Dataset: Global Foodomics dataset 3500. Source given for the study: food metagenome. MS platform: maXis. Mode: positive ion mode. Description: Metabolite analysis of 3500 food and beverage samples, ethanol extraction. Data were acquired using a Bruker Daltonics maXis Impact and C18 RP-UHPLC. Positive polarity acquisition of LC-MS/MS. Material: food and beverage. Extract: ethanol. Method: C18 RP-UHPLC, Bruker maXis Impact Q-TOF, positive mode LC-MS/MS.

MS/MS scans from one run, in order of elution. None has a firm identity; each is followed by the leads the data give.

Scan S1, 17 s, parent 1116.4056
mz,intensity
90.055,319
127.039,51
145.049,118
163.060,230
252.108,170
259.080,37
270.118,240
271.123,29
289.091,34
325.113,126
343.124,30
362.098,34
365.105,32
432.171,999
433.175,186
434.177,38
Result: Low-mass fragments fit 127.039 C6H7O3+, 90.055 C3H8NO2+.

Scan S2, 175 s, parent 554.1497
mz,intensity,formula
392.095,999,C16H19NNaO9+
393.098,219,
394.101,36,
408.052,54,
554.148,269,C22H29NNaO14+ (precursor)
Result: Ion formula probably C22H29NNaO14+. A better scan would help confirm this.

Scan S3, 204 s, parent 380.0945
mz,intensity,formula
115.958,24,
172.075,33,
185.040,101,
200.035,24,C11H6NO3+
201.034,27,
218.042,384,C9H9NNaO4+
380.095,999,C15H19NNaO9+ (precursor)
Result: [M+Na]+ of C15H19NO9; a weak lead is HMBOA + O-Hex, COc1ccc2c(c1)OC(OC1OC(CO)C(O)C(O)C1O)C(=O)N2 or something close to it.
Ranked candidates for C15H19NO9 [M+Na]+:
  HMBOA + O-Hex, COc1ccc2c(c1)OC(OC1OC(CO)C(O)C(O)C1O)C(=O)N2: 69%
  cyclo-dopa 5-O-glucoside, O=C(O)C1Cc2cc(OC3OC(CO)C(O)C(O)C3O)c(O)cc2N1: 8%
  O=C1Nc2ccc(CO)cc2OC1OC1OC(CO)C(O)C(O)C1O: 3%
  something else: 20%
